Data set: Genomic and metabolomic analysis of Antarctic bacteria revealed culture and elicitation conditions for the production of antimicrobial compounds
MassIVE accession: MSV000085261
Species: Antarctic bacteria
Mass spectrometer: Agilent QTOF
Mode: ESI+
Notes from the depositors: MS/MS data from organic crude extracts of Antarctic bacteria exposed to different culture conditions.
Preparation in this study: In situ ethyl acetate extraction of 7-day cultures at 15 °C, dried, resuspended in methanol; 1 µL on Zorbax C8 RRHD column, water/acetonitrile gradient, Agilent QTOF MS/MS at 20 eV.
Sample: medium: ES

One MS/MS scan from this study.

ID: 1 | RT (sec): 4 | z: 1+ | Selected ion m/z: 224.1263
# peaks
51.0222 ... 41 [C4H3+]
52.9469 ... 11
60.0805 ... 21 [C3H10N+]
64.0144 ... 8
65.0368 ... 10 [C5H5+]
66.0396 ... 6
77.0383 ... 51 [C6H5+]
78.0464 ... 11
79.0512 ... 9
91.0542 ... 100 [C7H7+]
150.8770 ... 5
154.0680 ... 8
168.0630 ... 18
Assignment: Ion formula C12H18NO3+; adduct and structure open. This scan alone may not settle the call. Estimated probability 0.97.
